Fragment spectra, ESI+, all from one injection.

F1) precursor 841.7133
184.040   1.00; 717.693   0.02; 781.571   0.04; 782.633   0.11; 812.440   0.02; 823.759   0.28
Ion formula probably C49H98N2O6P+. A better scan would help confirm this. Observed at 24.1 min.

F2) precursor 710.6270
411.358   1.00; 439.400   0.06; 493.423   0.74 = C31H57O4+; 521.453   0.74 = C33H61O4+ loss of C10H23NO2; 692.854   0.02; 693.624   0.17
Composition C43H84NO6+; not identified further. Observed at 25.3 min.

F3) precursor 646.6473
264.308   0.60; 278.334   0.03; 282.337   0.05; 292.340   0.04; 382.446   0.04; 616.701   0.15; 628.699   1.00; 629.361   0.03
Composition C43H84NO2+; not identified further. A better scan would help confirm this. Much of the strong signal is not assigned to this ion. Observed at 25.7 min.

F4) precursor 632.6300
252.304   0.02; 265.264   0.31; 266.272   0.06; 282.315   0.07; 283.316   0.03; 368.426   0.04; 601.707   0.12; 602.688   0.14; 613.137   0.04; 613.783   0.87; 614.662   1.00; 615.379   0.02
Composition C42H82NO2+; not identified further. A better scan would help confirm this. Much of the strong signal is not assigned to this ion. Observed at 24.5 min.

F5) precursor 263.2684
104.992   0.04; 132.138   1.00 = C7H18NO+ loss of C7H17NO; 146.154   0.03; 245.226   0.02
Ion formula probably C14H35N2O2+. Observed at 24.7 min.

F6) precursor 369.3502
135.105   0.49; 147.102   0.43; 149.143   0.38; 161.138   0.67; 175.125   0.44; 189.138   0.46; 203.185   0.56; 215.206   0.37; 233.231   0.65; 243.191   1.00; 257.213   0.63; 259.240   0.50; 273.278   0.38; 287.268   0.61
Ion formula probably C27H45+. A better scan would help confirm this. Much of the strong signal is not assigned to this ion. Observed at 25.5 min.

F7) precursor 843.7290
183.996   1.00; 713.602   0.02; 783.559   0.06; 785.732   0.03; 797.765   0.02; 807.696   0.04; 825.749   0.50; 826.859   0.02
Ion formula probably C49H100N2O6P+. A better scan would help confirm this. Observed at 25.3 min.

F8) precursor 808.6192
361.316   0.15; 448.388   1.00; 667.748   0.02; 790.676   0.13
Composition C47H87NO7P+; not identified further. A better scan would help confirm this. Observed at 24.1 min.

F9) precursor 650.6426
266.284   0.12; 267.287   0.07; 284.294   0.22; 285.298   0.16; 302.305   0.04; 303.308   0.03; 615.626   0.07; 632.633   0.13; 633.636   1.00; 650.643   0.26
Composition C42H84NO3+; not identified further. Observed at 24.8 min.

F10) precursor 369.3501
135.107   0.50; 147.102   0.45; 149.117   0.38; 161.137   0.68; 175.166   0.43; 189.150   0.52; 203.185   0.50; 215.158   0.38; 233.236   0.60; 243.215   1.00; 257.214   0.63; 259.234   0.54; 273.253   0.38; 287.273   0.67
Ion formula probably C27H45+. A better scan would help confirm this. Much of the strong signal is not assigned to this ion. Observed at 25.9 min.

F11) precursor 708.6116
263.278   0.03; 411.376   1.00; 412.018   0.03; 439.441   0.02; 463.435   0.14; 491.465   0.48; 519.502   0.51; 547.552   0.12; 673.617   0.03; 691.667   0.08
Composition C43H82NO6+; not identified further. A better scan would help confirm this. Observed at 24.7 min.

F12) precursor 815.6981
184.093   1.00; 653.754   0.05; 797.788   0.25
Ion formula probably C47H96N2O6P+. Observed at 24.7 min.

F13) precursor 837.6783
146.982   0.12 = C2H5NaO4P+; 614.622   0.02; 632.633   0.02; 654.615   1.00; 655.619   0.11; 778.607   0.43 = C44H86NNaO6P+ loss of C3H9N; 779.612   0.05; 837.680   0.04 = precursor
Likely the lipid SM 42:1;O2 (C47H95N2O6P, [M+Na]+). Observed at 24.4 min.

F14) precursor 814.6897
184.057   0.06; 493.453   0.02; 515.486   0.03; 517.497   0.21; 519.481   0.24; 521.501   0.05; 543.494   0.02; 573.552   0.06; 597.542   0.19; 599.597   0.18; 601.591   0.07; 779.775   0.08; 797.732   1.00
Ion formula probably C51H92NO6+. A better scan would help confirm this. Much of the strong signal is not assigned to this ion. Observed at 25.9 min.

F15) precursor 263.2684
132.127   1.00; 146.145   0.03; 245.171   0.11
Ion formula probably C14H35N2O2+. A better scan would help confirm this. Much of the strong signal is not assigned to this ion. Observed at 24.7 min.

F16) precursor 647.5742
95.085   0.06 = C7H11+; 109.101   0.04 = C8H13+; 123.117   0.04 = C9H15+; 135.117   0.03 = C10H15+; 149.132   0.04 = C11H17+; 279.231   0.10 = C18H31O2+; 317.247   0.04 = C21H33O2+; 319.262   0.08 = C21H35O2+; 345.278   0.04 = C23H37O2+; 359.294   0.10 = C24H39O2+; 371.294   0.11 = C25H39O2+; 385.310   0.06 = C26H41O2+; 439.356   0.06 = C30H47O2+; 647.575   1.00 = precursor
Ion formula probably C45H75O2+. Observed at 25.5 min.

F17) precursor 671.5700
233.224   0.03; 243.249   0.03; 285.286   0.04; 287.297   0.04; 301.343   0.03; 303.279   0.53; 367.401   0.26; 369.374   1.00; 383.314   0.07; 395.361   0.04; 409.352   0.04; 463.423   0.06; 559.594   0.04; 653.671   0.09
Ion formula probably C47H75O2+. A better scan would help confirm this. Observed at 25.4 min.

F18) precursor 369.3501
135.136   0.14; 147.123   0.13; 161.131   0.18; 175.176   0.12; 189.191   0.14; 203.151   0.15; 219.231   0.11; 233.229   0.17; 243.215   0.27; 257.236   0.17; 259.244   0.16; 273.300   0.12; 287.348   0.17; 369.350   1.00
Composition C27H45+; not identified further. A better scan would help confirm this. Observed at 25.6 min.

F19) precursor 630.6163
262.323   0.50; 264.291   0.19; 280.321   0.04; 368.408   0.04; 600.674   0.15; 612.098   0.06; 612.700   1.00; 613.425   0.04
Composition C42H80NO2+; not identified further. A better scan would help confirm this. Much of the strong signal is not assigned to this ion. Observed at 24.6 min.

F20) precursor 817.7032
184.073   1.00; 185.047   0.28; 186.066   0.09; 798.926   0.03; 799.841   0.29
A weak lead: SM 42:1;O2, C47H95N2O6P, [M+H]+. What was isolated is the M+2 isotope of that ion. Observed at 24.2 min.

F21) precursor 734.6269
257.215   0.02; 261.250   0.07; 317.295   0.02; 439.421   0.74; 489.437   0.05; 517.471   1.00; 518.099   0.03; 545.508   0.04; 699.668   0.30; 717.622   0.79 = C45H83NO5+•
Ion formula probably C45H84NO6+. A better scan would help confirm this. Observed at 24.9 min.

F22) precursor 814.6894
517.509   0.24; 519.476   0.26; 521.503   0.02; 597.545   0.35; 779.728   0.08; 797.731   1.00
Ion formula probably C51H92NO6+. Much of the strong signal is not assigned to this ion. Observed at 25.7 min.

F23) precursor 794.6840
264.254   0.45; 368.368   0.02; 602.602   0.04; 614.606   1.00 = C38H80NO4+ loss of C10H12O3; 615.271   0.02; 616.652   0.13; 632.620   0.26; 794.691   0.08 = precursor
C48H92NO7+; most likely C48H93NO8 as [M+H-H2O]+. No structure assigned. A better scan would help confirm this. Observed at 24.6 min.

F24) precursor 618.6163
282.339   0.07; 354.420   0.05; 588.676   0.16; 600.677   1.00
Composition C41H80NO2+; not identified further. A better scan would help confirm this. Much of the strong signal is not assigned to this ion. Observed at 24.9 min.

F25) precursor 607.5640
95.085   0.27 = C7H11+; 97.101   0.14 = C7H13+; 109.101   0.21 = C8H13+; 111.116   0.08 = C8H15+; 123.117   0.12 = C9H15+; 125.132   0.02 = C9H17+; 137.132   0.07 = C10H17+; 151.148   0.03 = C11H19+; 249.257   0.04 = C18H33+; 267.268   0.14 = C18H35O+; 439.202   0.03; 495.265   0.15; 551.327   0.04; 607.564   1.00 = precursor
C39H75O4+; most likely C39H76O5 as [M+H-H2O]+. No structure assigned. Observed at 25.2 min.

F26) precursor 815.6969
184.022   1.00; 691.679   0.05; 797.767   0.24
Ion formula probably C47H96N2O6P+. Much of the strong signal is not assigned to this ion. Observed at 24.1 min.

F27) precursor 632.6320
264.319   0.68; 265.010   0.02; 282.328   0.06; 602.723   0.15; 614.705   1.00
Ion formula probably C42H82NO2+. A better scan would help confirm this. Much of the strong signal is not assigned to this ion. Observed at 25.3 min.

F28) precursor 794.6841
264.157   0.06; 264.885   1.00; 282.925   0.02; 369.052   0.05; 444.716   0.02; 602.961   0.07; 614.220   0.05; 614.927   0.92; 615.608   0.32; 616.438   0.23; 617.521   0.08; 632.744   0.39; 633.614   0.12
Composition C48H92NO7+; not identified further. A better scan would help confirm this. Much of the strong signal is not assigned to this ion. Observed at 24.4 min.

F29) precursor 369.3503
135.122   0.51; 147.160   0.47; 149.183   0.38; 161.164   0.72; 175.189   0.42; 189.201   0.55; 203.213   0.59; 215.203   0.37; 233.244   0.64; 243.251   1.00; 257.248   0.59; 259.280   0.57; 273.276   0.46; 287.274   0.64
Composition C27H45+; not identified further. A better scan would help confirm this. Much of the strong signal is not assigned to this ion. Observed at 25.4 min.

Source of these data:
Source: Homo sapiens
Mass spectrometer: LTQ Velos ETD
Method: LC-MS/MS lipidomics, positive mode
Material: blood plasma
Title: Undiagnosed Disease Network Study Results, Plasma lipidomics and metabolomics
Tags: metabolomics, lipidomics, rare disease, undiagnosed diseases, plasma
